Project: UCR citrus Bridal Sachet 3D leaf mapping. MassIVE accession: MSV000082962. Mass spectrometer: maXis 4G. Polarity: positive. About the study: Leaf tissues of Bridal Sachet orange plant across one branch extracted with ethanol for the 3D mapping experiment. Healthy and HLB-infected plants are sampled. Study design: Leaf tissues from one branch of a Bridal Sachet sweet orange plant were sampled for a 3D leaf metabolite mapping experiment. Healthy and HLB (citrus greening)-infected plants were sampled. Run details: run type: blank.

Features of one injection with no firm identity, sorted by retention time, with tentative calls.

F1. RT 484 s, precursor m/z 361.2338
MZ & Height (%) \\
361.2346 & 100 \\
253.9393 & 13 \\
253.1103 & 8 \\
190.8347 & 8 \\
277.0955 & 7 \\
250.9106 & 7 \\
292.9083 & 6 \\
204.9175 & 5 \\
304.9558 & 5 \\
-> Ion formula probably C20H34NaO4+. This scan alone may not settle the call.

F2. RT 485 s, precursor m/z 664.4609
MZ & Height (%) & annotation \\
664.4628 & 100 & C34H66NO11+ (precursor) \\
233.1905 & 15 &  \\
133.0844 & 14 & C6H13O3+ \\
647.4346 & 11 & C34H63O11+ loss of NH3 \\
277.2179 & 11 & C18H29O2+ \\
89.0584 & 8 & C4H9O2+ \\
121.0595 & 5 &  \\
177.1120 & 5 &  \\
87.0435 & 4 & C4H7O2+ \\
648.4402 & 4 &  \\
147.0815 & 4 &  \\
535.3158 & 4 &  \\
165.0914 & 3 &  \\
209.1273 & 3 &  \\
649.4459 & 3 &  \\
259.1154 & 3 & C12H19O6+ \\
175.0934 & 2 &  \\
243.1213 & 2 & C12H19O5+ \\
597.3224 & 2 &  \\
321.2477 & 2 &  \\
403.2350 & 2 & C20H35O8+ \\
191.1121 & 2 &  \\
253.1412 & 2 & C14H21O4+ \\
262.1076 & 2 & C14H16NO4+ \\
232.0880 & 2 &  \\
329.7530 & 2 &  \\
459.0280 & 2 &  \\
201.0758 & 2 & C9H13O5+ \\
237.1476 & 1 & C14H21O3+ \\
271.1525 & 1 & C14H23O5+ \\
658.3023 & 1 &  \\
150.0676 & 1 &  \\
234.1894 & 1 &  \\
275.1338 & 1 &  \\
155.0706 & 1 & C8H11O3+ \\
497.3663 & 1 & C25H53O9+ loss of C9H13NO2 \\
-> [M+NH4]+ of C34H62O11; best candidate, uncertain: Oxtoxynol-10, CC(C)(C)CC(C)(C)c1ccc(OCCOCCOCCOCCOCCOCCOCCOCCOCCOCCO)cc1. Estimated probability 0.56.
Structure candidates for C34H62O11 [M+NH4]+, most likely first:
  Oxtoxynol-10, CC(C)(C)CC(C)(C)c1ccc(OCCOCCOCCOCCOCCOCCOCCOCCOCCOCCO)cc1 0.56
  CCCCCCCCc1ccc(OCCOCCOCCOCCOCCOCCOCCOCCOCCOCCO)cc1 0.10
  CCCCCC(C)(C)c1ccc(OCCOCCOCCOCCOCCOCCOCCOCCOCCOCCO)cc1 0.04
  not listed 0.30

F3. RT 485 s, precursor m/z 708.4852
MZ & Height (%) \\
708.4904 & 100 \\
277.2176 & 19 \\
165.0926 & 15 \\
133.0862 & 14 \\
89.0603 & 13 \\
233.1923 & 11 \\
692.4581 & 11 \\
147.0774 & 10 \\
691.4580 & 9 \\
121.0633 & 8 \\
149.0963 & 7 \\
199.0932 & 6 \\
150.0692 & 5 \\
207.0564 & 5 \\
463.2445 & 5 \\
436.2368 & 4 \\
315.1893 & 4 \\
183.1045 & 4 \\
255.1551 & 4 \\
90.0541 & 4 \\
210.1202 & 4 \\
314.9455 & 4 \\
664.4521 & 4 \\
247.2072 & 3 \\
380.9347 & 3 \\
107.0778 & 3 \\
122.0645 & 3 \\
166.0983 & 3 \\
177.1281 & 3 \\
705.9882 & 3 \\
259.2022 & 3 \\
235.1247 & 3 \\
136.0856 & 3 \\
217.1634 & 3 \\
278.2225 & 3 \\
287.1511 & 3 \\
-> The ion is C36H70NO12+. This scan alone may not settle the call.

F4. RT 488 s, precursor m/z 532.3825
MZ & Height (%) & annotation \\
532.3814 & 100 & C28H54NO8+ (precursor) \\
515.3563 & 48 & C28H51O8+ loss of NH3 \\
516.3587 & 10 &  \\
89.0589 & 9 &  \\
133.0869 & 8 &  \\
403.2292 & 8 & C20H35O8+ (*c1ccc(OCCOCCOCCOCCOCCOCCOCCO)cc1) \\
277.2143 & 7 & C18H29O2+ (*CCOCCOc1ccc(C(C)(C)CC(C)(C)C)cc1) \\
233.1940 & 6 &  \\
147.0820 & 5 &  \\
165.0882 & 5 &  \\
177.1178 & 4 &  \\
321.2420 & 4 &  \\
121.0643 & 3 & C8H9O+ \\
209.1171 & 3 & C12H17O3+ \\
517.3676 & 3 &  \\
234.1911 & 2 &  \\
404.2301 & 2 &  \\
-> [M+NH4]+ of C28H50O8, probably CC(C)(C)CC(C)(C)c1ccc(OCCOCCOCCOCCOCCOCCOCCO)cc1. Likely class: Benzene and substituted derivatives. Estimated probability 0.74.
Structure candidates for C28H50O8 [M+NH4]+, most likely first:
  CC(C)(C)CC(C)(C)c1ccc(OCCOCCOCCOCCOCCOCCOCCO)cc1 0.74
  CCCCCC(C)(C)c1ccc(OCCOCCOCCOCCOCCOCCOCCO)cc1 0.04
  not listed 0.22

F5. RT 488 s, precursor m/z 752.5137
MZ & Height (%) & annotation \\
752.5123 & 100 & C38H74NO13+ (precursor) \\
133.0855 & 26 & C6H13O3+ \\
89.0598 & 24 & C4H9O2+ \\
233.1887 & 20 &  \\
735.4890 & 18 & C38H71O13+ loss of NH3 \\
277.2075 & 15 &  \\
278.2173 & 12 &  \\
147.0799 & 10 & C10H11O+ \\
623.3614 & 6 & C30H55O13+ loss of C8H19N \\
113.1315 & 5 & C8H17+ \\
209.1141 & 5 &  \\
234.1984 & 5 &  \\
159.1162 & 4 & C12H15+ \\
276.2199 & 4 &  \\
221.1429 & 4 &  \\
114.0597 & 4 &  \\
735.4455 & 4 &  \\
107.0692 & 4 & C4H11O3+ \\
135.1133 & 4 &  \\
397.2391 & 4 &  \\
737.4993 & 4 &  \\
149.0498 & 4 &  \\
161.1040 & 3 &  \\
400.4166 & 3 & C25H54NO2+ \\
710.2410 & 3 &  \\
149.1024 & 3 &  \\
259.2050 & 3 & C18H27O+ \\
392.9317 & 3 &  \\
631.8163 & 3 &  \\
709.3345 & 3 &  \\
552.3097 & 3 &  \\
265.1596 & 3 & C19H21O+ \\
555.0948 & 3 &  \\
718.9868 & 3 &  \\
727.5806 & 3 &  \\
736.5541 & 3 &  \\
-> Ion formula probably C38H74NO13+. Estimated probability 0.57.

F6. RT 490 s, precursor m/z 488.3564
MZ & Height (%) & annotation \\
488.3576 & 100 & C26H50NO7+ (precursor) \\
471.3310 & 69 & C26H47O7+ loss of NH3 \\
359.2057 & 25 & C18H31O7+ loss of C8H19N \\
472.3370 & 10 &  \\
89.0597 & 9 &  \\
165.0932 & 9 &  \\
277.2125 & 8 &  \\
233.1885 & 8 &  \\
133.0851 & 7 &  \\
321.2451 & 5 &  \\
209.1188 & 4 &  \\
177.1128 & 4 &  \\
245.0137 & 4 &  \\
87.0451 & 4 & C4H7O2+ \\
221.1381 & 4 &  \\
149.0950 & 4 & C10H13O+ \\
360.2094 & 3 &  \\
473.3346 & 3 &  \\
315.1831 & 3 &  \\
253.1377 & 3 &  \\
359.1670 & 3 &  \\
147.0839 & 3 &  \\
449.1648 & 3 &  \\
232.1331 & 3 & C14H18NO2+ \\
-> C26H50NO7+; most likely C26H46O7 as [M+NH4]+. No structure assigned. Likely class: Benzene and substituted derivatives. This scan alone may not settle the call. Estimated probability 0.92.
Structure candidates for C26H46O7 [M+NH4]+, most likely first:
  CC(C)(C)CC(C)(C)c1ccc(OCCOCCOCCOCCOCCOCCO)cc1 0.47
  not listed 0.53

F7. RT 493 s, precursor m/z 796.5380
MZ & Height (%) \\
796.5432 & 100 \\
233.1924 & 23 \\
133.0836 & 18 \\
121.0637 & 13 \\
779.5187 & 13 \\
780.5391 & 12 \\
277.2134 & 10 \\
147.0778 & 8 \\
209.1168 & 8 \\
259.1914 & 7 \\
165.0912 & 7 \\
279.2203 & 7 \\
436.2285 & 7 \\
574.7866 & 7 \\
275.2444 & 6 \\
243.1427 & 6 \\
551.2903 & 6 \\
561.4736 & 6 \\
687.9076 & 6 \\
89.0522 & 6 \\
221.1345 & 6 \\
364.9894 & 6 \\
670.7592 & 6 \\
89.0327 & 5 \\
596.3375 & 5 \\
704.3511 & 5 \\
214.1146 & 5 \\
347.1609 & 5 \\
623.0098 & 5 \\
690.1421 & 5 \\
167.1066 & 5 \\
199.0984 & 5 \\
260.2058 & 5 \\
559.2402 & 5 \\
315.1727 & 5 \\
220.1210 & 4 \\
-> Ion formula probably C40H78NO14+. This scan alone may not settle the call.

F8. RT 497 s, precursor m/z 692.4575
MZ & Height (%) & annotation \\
692.4574 & 100 & C35H66NO12+ (precursor) \\
233.1913 & 13 &  \\
177.1096 & 12 &  \\
277.2136 & 9 & C18H29O2+ \\
133.0868 & 8 & C6H13O3+ \\
266.1623 & 8 &  \\
471.3182 & 6 &  \\
205.1031 & 6 &  \\
579.3393 & 5 & C28H51O12+ loss of C7H15N \\
303.2299 & 4 & C20H31O2+ \\
582.0182 & 4 &  \\
278.2162 & 4 &  \\
183.1019 & 4 & C10H15O3+ \\
597.8823 & 4 &  \\
226.9707 & 4 &  \\
147.0897 & 3 &  \\
259.2106 & 3 &  \\
115.0536 & 3 & C9H7+ \\
117.0887 & 3 &  \\
314.2350 & 3 &  \\
353.2208 & 3 &  \\
620.9380 & 3 &  \\
637.1843 & 3 &  \\
135.1267 & 3 &  \\
221.1424 & 3 &  \\
254.1392 & 3 & C13H20NO4+ \\
257.1582 & 3 &  \\
89.0605 & 3 & C4H9O2+ \\
90.0599 & 3 &  \\
165.0897 & 3 &  \\
233.0734 & 3 &  \\
252.0881 & 3 & C12H14NO5+ \\
265.1794 & 3 & C16H25O3+ \\
375.1639 & 3 & C17H27O9+ \\
397.2411 & 3 & C18H37O9+ \\
149.1312 & 3 & C11H17+ \\
-> Ion formula probably C35H66NO12+. This spectrum alone may not be enough to confirm it. Estimated probability 0.54.

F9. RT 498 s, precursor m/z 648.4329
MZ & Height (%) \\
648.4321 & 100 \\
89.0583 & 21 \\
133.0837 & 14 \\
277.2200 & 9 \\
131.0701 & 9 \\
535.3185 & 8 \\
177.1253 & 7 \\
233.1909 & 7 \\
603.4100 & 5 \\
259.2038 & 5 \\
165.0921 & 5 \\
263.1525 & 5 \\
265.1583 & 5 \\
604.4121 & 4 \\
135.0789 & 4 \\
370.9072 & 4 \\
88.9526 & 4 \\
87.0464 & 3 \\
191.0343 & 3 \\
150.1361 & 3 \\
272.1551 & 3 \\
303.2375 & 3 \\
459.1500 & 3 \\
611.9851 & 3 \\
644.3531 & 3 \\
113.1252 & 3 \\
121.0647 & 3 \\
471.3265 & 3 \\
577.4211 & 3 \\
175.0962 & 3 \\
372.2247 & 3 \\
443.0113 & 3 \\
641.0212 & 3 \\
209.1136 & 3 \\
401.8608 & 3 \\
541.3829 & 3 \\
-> Ion formula probably C34H63O11+. What was isolated is the M+1 isotope of that ion.

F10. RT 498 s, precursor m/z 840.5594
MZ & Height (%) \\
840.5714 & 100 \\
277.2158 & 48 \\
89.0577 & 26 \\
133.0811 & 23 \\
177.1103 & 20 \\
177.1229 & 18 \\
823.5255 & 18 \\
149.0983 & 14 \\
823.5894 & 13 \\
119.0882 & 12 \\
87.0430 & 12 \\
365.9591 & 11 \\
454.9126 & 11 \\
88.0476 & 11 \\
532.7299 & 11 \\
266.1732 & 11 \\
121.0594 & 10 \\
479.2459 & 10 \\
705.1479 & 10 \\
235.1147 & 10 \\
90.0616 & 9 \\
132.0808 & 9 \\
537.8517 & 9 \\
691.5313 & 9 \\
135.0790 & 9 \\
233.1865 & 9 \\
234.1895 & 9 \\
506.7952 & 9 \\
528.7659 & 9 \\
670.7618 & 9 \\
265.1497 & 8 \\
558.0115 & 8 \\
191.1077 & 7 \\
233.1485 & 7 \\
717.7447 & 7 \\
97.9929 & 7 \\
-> Ion formula probably C42H82NO15+. This scan alone may not settle the call.

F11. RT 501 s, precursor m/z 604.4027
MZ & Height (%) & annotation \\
604.4047 & 100 & C28H62NO10S+ (precursor) \\
177.1121 & 18 &  \\
133.0858 & 17 & C6H13O3+ \\
277.2154 & 16 & C18H29O2+ \\
233.1892 & 11 &  \\
491.2832 & 7 &  \\
147.0833 & 6 & C7H15OS+ \\
87.0425 & 5 & C4H7O2+ \\
89.0612 & 5 &  \\
131.0681 & 5 &  \\
468.8301 & 4 &  \\
559.3716 & 4 &  \\
91.0734 & 4 & C4H11O2+ \\
234.1844 & 3 & C15H24NO+ \\
249.1338 & 3 & C11H21O6+ \\
113.1329 & 3 & C8H17+ \\
386.2322 & 3 &  \\
454.3432 & 3 &  \\
321.2419 & 3 &  \\
121.0611 & 3 &  \\
235.1260 & 3 &  \\
515.3790 & 3 &  \\
283.1693 & 3 &  \\
447.2443 & 3 &  \\
581.3703 & 3 &  \\
436.2855 & 2 &  \\
601.3067 & 2 &  \\
119.0847 & 2 & C9H11+ \\
165.0684 & 2 & C13H9+ \\
205.1040 & 2 & C13H17S+ \\
555.9013 & 2 &  \\
224.9330 & 2 &  \\
272.1508 & 2 & C13H22NO5+ \\
327.2053 & 2 &  \\
576.4091 & 2 &  \\
578.4070 & 2 &  \\
-> Ion formula probably C28H62NO10S+. This spectrum alone may not be enough to confirm it. Estimated probability 0.58.
Structure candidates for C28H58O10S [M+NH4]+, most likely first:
  CCCCCCCCCCCCCCCCOCCOCCOCCOCCOCCOCCOS(=O)(=O)O 0.36
  not listed 0.64

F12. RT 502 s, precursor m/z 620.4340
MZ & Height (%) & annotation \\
620.4354 & 100 & C32H62NO10+ (precursor) \\
277.2137 & 19 & C18H29O2+ \\
603.4136 & 14 & C32H59O10+ loss of NH3 \\
133.0837 & 11 &  \\
89.0588 & 7 & C4H9O2+ \\
233.1859 & 6 &  \\
121.0629 & 6 & C8H9O+ \\
165.0861 & 4 &  \\
278.2177 & 4 &  \\
90.0608 & 4 &  \\
87.0409 & 4 &  \\
221.1489 & 3 &  \\
604.4097 & 3 &  \\
604.4415 & 3 &  \\
491.2804 & 3 & C24H43O10+ loss of C8H19N \\
618.2628 & 3 &  \\
277.2466 & 3 &  \\
359.2047 & 2 & C18H31O7+ \\
253.1459 & 2 &  \\
301.1941 & 2 & C23H25+ \\
239.1494 & 2 & C10H23O6+ \\
563.2737 & 2 &  \\
265.1568 & 2 & C19H21O+ \\
321.2526 & 2 &  \\
585.3813 & 2 &  \\
617.0007 & 2 &  \\
135.0867 & 2 &  \\
343.1949 & 2 & C14H31O9+ \\
167.1095 & 2 &  \\
477.8567 & 2 &  \\
113.1284 & 2 &  \\
134.0931 & 2 &  \\
150.0547 & 2 & C8H8NO2+ \\
234.1777 & 2 &  \\
245.0162 & 2 &  \\
455.9966 & 2 &  \\
-> [M+NH4]+ of C32H58O10; best candidate, uncertain: Igepal CA, CC(C)(C)CC(C)(C)c1ccc(OCCOCCOCCOCCOCCOCCOCCOCCOCCO)cc1. Likely class: Benzene and substituted derivatives. This scan alone may not settle the call. Estimated probability 0.54.
Structure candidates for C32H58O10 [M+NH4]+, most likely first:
  Igepal CA, CC(C)(C)CC(C)(C)c1ccc(OCCOCCOCCOCCOCCOCCOCCOCCOCCO)cc1 0.54
  CCCCCCCCc1ccc(OCCOCCOCCOCCOCCOCCOCCOCCOCCO)cc1 0.12
  not listed 0.34

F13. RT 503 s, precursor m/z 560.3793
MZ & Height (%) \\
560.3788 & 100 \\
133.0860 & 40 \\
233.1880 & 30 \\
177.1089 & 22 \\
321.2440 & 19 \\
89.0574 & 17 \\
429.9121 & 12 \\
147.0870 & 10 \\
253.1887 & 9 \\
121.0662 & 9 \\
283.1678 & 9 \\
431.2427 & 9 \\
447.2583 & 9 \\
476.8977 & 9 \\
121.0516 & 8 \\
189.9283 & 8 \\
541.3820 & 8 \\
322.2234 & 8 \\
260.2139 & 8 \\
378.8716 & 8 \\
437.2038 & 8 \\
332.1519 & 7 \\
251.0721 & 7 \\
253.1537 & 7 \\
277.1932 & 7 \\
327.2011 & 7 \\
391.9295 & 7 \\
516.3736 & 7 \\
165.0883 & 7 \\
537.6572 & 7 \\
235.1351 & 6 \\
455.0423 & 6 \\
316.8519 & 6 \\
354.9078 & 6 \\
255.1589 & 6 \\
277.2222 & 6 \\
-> Ion formula probably C29H54NO9+. This scan alone may not settle the call.

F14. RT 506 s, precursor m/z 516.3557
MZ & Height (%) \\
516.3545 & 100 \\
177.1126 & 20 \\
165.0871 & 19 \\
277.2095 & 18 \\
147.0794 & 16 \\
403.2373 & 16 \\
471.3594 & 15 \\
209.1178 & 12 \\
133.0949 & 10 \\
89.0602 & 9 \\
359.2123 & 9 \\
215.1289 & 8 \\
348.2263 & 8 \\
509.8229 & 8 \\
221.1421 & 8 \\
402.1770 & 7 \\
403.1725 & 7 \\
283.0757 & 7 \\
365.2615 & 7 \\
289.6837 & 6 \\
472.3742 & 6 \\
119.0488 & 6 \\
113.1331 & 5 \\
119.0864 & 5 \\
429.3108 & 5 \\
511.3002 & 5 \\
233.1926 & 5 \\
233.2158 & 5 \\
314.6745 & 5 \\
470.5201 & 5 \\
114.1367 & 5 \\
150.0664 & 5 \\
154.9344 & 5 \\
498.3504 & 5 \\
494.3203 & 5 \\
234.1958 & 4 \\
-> Ion formula probably C28H51O8+. What was isolated is the M+1 isotope of that ion.

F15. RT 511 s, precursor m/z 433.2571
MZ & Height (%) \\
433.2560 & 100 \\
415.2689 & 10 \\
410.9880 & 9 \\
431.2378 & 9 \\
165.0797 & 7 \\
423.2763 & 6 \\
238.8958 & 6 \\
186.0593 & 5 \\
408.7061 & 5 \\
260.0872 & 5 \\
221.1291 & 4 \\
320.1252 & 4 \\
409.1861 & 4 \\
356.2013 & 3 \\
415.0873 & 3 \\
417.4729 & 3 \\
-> The ion is C23H38NaO6+. This ion alone may not settle the call.

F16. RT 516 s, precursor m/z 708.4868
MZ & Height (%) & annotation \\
708.4866 & 100 & C36H70NO12+ (precursor) \\
691.4623 & 13 & C36H67O12+ loss of NH3 \\
89.0586 & 8 & C4H9O2+ \\
133.0860 & 7 & C6H13O3+ \\
277.2172 & 6 & C18H29O2+ \\
692.4851 & 6 &  \\
233.1884 & 4 &  \\
149.1004 & 3 &  \\
321.2375 & 3 &  \\
278.2100 & 3 & C17H28NO2+ \\
177.1096 & 2 &  \\
87.0444 & 2 & C4H7O2+ \\
175.0867 & 2 &  \\
235.1306 & 2 & C14H19O3+ \\
259.2029 & 2 & C18H27O+ \\
151.1019 & 2 &  \\
147.0757 & 2 &  \\
236.2076 & 2 &  \\
131.0722 & 2 &  \\
564.0244 & 2 &  \\
410.8851 & 2 &  \\
603.3936 & 2 &  \\
319.2285 & 2 &  \\
651.0906 & 2 &  \\
207.0996 & 1 & C12H15O3+ \\
580.3339 & 1 & C27H50NO12+ loss of C9H20 \\
193.1171 & 1 &  \\
234.1890 & 1 &  \\
227.1229 & 1 &  \\
233.2136 & 1 &  \\
316.1891 & 1 & C19H26NO3+ \\
397.2486 & 1 &  \\
606.9091 & 1 &  \\
260.2029 & 1 &  \\
647.4091 & 1 &  \\
237.1393 & 1 &  \\
-> The ion is C36H70NO12+. This scan alone may not settle the call. Estimated probability 0.96.
